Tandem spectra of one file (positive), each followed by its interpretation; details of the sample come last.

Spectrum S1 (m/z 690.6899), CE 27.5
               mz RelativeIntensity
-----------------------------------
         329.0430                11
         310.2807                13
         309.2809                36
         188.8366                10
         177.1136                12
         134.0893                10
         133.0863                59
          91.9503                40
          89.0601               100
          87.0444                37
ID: Small ions: 89.0601 C4H9O2+, 87.0444 C4H7O2+. RT 185 s.

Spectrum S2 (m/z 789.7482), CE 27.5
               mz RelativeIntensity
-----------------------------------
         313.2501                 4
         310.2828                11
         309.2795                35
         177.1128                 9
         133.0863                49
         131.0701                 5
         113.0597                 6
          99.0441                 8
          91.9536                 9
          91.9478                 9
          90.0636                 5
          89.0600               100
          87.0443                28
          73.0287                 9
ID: Small ions: 89.0600 C4H9O2+, 87.0443 C4H7O2+, 73.0287 C3H5O2+. RT 185 s.

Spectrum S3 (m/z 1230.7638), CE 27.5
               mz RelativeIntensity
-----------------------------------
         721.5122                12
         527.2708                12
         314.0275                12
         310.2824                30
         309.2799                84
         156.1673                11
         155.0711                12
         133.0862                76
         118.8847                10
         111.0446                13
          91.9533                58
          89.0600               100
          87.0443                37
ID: Small ions: 89.0600 C4H9O2+, 87.0443 C4H7O2+. RT 185 s.

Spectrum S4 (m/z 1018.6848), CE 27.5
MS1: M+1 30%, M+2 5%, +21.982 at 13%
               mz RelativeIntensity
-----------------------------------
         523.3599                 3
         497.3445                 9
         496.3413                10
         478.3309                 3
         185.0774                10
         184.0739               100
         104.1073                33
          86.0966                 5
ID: Small ions: 104.1073 C5H14NO+, 86.0966 C5H12N+. RT 187 s.

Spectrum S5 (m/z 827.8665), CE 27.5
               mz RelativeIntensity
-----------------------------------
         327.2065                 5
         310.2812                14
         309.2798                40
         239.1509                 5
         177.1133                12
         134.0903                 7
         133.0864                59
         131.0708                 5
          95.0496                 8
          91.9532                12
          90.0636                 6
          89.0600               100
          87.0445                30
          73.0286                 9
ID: Small ions: 89.0600 C4H9O2+, 87.0445 C4H7O2+, 73.0286 C3H5O2+. The spectrum may be mixed. RT 188 s.

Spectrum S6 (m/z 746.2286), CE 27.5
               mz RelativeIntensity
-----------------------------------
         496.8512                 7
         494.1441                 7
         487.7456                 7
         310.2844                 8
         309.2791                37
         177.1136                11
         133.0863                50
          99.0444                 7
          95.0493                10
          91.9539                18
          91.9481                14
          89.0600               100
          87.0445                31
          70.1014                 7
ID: Small ions: 89.0600 C4H9O2+, 87.0445 C4H7O2+. Formula candidates: C35H40NO17+ (score 0.31, explains 66%). RT 190 s.

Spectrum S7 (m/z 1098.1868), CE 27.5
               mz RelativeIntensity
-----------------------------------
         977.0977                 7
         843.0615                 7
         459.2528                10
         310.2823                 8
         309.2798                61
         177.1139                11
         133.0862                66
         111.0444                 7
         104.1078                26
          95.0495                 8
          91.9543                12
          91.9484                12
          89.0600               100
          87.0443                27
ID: Small ions: 104.1078 C5H14NO+, 89.0600 C4H9O2+, 87.0443 C4H7O2+. RT 193 s.

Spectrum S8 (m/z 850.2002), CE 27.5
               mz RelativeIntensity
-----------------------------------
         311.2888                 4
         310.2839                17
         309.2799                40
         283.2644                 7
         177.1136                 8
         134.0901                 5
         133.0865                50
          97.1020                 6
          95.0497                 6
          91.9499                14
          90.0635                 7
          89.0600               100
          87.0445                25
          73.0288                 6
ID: Small ions: 97.1020 C7H13+, 89.0600 C4H9O2+, 87.0445 C4H7O2+, 73.0288 C3H5O2+. RT 199 s.

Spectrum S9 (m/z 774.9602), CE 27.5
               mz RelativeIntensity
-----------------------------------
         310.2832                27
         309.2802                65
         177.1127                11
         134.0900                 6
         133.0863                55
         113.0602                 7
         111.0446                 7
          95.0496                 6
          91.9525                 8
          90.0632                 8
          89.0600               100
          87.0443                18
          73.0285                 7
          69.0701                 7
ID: Small ions: 89.0600 C4H9O2+, 87.0443 C4H7O2+, 73.0285 C3H5O2+, 69.0701 C5H9+. The spectrum may be mixed. RT 218 s.

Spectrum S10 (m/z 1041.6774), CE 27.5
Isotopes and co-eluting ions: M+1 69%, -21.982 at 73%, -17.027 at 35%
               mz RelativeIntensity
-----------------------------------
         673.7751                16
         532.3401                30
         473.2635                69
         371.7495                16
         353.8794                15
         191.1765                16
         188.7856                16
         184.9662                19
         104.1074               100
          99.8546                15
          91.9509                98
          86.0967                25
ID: Small ions: 104.1074 C5H14NO+, 86.0967 C5H12N+. RT 221 s.

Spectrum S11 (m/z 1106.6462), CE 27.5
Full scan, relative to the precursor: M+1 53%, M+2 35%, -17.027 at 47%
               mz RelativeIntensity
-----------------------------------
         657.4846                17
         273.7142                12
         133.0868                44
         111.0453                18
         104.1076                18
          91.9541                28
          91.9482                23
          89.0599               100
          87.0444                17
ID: Small ions: 111.0453 C6H7O2+, 104.1076 C5H14NO+, 89.0599 C4H9O2+, 87.0444 C4H7O2+. RT 221 s.

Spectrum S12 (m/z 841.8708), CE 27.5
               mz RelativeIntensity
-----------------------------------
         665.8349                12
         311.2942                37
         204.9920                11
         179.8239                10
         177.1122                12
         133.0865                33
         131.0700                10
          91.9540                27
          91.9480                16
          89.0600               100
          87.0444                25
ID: Small ions: 89.0600 C4H9O2+, 87.0444 C4H7O2+. The spectrum may be mixed. RT 232 s.

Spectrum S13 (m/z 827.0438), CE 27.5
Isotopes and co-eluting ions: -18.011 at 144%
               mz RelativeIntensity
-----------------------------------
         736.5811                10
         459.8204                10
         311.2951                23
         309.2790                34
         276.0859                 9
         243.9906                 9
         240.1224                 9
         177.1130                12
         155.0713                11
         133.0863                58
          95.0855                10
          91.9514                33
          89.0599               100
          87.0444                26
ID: Small ions: 95.0855 C7H11+, 89.0599 C4H9O2+, 87.0444 C4H7O2+. RT 235 s.

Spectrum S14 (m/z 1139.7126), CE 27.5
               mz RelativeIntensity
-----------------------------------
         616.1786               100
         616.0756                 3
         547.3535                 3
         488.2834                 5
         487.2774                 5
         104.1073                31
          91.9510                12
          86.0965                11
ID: Small ions: 104.1073 C5H14NO+, 86.0965 C5H12N+. RT 238 s.

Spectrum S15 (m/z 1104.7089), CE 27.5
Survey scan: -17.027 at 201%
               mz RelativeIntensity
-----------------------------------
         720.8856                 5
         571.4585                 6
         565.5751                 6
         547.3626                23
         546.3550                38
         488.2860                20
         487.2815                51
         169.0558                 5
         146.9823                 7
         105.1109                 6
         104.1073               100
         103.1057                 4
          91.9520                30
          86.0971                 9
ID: Small ions: 104.1073 C5H14NO+, 86.0971 C5H12N+. RT 239 s.

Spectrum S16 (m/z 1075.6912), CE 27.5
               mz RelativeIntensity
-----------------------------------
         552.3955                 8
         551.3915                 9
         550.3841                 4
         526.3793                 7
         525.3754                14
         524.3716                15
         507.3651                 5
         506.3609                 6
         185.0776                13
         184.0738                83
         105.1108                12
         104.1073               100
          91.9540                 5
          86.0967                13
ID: Small ions: 104.1073 C5H14NO+, 86.0967 C5H12N+. The spectrum may be mixed. RT 243 s.

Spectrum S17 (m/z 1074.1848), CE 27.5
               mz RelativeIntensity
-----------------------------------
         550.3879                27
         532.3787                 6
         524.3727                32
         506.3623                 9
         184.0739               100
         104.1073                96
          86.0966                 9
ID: Small ions: 104.1073 C5H14NO+, 86.0966 C5H12N+. The spectrum may be mixed. RT 243 s.

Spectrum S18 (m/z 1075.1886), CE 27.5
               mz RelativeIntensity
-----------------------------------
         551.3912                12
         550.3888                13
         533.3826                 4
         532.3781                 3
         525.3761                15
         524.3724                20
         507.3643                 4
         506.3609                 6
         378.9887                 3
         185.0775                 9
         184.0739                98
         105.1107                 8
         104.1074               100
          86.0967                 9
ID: Small ions: 104.1074 C5H14NO+, 86.0967 C5H12N+. RT 244 s.

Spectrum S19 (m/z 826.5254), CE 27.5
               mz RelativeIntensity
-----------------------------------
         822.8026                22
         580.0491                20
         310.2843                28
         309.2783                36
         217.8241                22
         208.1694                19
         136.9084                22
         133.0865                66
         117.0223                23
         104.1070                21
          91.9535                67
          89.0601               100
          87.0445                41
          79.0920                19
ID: Small ions: 104.1070 C5H14NO+, 89.0601 C4H9O2+, 87.0445 C4H7O2+. RT 245 s.

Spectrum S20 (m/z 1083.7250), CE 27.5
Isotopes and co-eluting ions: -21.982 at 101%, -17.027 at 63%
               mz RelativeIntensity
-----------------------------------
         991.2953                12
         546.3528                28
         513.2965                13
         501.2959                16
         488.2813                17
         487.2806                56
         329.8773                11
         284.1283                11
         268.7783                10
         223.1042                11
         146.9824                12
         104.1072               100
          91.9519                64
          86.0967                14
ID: Small ions: 104.1072 C5H14NO+, 86.0967 C5H12N+. RT 248 s.

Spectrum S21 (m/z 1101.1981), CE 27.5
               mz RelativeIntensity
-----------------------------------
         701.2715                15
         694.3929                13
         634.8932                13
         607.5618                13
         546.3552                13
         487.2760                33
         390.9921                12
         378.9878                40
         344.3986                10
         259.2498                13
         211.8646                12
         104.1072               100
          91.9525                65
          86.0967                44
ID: Small ions: 104.1072 C5H14NO+, 86.0967 C5H12N+. RT 248 s.

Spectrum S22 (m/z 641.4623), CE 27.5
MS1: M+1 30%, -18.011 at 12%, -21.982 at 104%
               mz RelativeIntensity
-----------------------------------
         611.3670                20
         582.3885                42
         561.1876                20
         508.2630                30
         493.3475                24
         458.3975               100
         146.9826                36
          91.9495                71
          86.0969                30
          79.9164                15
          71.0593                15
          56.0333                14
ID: Likely the lipid SM 28:1;O2 (C33H67N2O6P, [M+Na]+). Another ion of the same compound would help confirm this. Estimated probability 0.71. RT 291 s.
Fragment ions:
- 582.3885 = C30H58NNaO6P+ (loss of C3H9N)
- 146.9826 = C2H5NaO4P+
- 86.0969 = C5H12N+

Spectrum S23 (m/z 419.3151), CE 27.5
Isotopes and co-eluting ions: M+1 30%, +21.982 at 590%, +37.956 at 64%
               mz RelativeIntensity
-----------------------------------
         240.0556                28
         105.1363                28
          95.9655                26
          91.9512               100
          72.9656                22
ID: Tentative composition C26H43O4+. Some main peaks are unassigned, so the spectrum may be mixed. RT 328 s.

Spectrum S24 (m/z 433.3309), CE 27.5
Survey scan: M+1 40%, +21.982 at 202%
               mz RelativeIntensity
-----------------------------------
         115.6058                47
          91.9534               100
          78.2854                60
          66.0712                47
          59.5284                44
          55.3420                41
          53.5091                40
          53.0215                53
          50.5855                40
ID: Tentative composition C27H45O4+. Some main peaks are unassigned, so the spectrum may be mixed. RT 354 s.

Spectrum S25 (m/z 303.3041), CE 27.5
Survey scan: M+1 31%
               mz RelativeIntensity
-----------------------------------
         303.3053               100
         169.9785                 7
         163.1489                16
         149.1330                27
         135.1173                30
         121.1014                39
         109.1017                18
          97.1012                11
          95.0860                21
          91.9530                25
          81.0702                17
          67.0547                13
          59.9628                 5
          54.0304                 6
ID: Tentative composition C22H39+. Estimated probability 0.67. RT 357 s.
Fragment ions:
- 303.3053 = C22H39+ precursor
- 163.1489 = C12H19+
- 149.1330 = C11H17+
- 135.1173 = C10H15+
- 121.1014 = C9H13+
- 109.1017 = C8H13+
- 97.1012 = C7H13+
- 95.0860 = C7H11+
- 81.0702 = C6H9+
- 67.0547 = C5H7+

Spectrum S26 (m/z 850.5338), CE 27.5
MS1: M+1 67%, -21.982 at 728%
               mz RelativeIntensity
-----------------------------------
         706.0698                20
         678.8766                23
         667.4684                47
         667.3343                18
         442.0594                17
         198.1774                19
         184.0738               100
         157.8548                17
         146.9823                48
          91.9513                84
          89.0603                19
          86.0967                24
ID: Small ions: 89.0603 C4H9O2+, 86.0967 C5H12N+. RT 430 s.

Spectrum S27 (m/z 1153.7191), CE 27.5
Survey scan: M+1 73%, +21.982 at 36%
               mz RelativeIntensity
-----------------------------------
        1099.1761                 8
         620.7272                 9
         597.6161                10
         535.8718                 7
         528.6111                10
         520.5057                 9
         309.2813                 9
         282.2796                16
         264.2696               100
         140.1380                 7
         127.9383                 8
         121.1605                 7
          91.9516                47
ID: Tentatively GM3 d18:1/16:0, CCCCCCCCCCCCCC=CC(O)C(COC1OC(CO)C(OC2OC(CO)C(O)C(OC3(C(=O)O)CC(O)C(NC(C)=O)C(C(O)C(O)CO)O3)C2O)C(O)C1O)NC(=O)CCCCCCCCCCCCCCC or a related isomer (C57H104N2O21, [M+H]+). Estimated probability 0.50. RT 437 s.
Ranked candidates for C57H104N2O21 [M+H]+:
- 0.30 GM3 d18:1/16:0, CCCCCCCCCCCCCC=CC(O)C(COC1OC(CO)C(OC2OC(CO)C(O)C(OC3(C(=O)O)CC(O)C(NC(C)=O)C(C(O)C(O)CO)O3)C2O)C(O)C1O)NC(=O)CCCCCCCCCCCCCCC
- 0.05 GM3 d20:0/14:1, CCCCC=CCCCCCCCC(=O)NC(COC1OC(CO)C(OC2OC(CO)C(O)C(OC3(C(=O)O)CC(O)C(NC(C)=O)C(C(O)C(O)CO)O3)C2O)C(O)C1O)C(O)CCCCCCCCCCCCCCCCC
- 0.04 CCCCCCCCCCCCCC=CC(O)C(COC1OC(CO)C(O)C(OC2OC(CO)C(O)C(OC3(C(=O)O)CC(O)C(NC(C)=O)C(C(O)C(O)CO)O3)C2O)C1O)NC(=O)CCCCCCCCCCCCCCC
- 0.61 not listed
Fragment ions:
- 309.2813 = C20H37O2+
- 282.2796 = C18H36NO+
- 264.2696 = C18H34N+

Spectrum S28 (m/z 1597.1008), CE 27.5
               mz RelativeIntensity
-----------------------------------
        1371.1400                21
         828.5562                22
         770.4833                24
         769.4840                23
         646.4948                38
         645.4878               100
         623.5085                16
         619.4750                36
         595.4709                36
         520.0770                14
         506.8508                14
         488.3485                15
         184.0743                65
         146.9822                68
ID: Tentative composition C90H156N3O16P2+. Another ion of the same compound would help confirm this. Some main peaks are unassigned, so the spectrum may be mixed. The spectrum may be mixed. RT 462 s.

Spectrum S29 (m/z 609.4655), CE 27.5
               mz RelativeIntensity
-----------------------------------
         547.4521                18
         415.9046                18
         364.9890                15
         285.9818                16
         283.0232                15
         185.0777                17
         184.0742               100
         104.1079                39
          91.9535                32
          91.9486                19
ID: Likely the lipid LPC 24:0 (C32H66NO7P, [M+H]+). The selected precursor is its M+1 isotope peak. Estimated probability 0.82. RT 476 s.

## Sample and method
Source: Mus musculus
Acquired on: Thermo Q Exactive Orbitrap
Run details: material: blood plasma; treatment: dimethyl fumarate; medium: high-fat diet; diet: HFD; chromatography: Reversed phase; Thermo Acclaim C30 (150 x 2.1mm,3um); sample source: Plasma
Study: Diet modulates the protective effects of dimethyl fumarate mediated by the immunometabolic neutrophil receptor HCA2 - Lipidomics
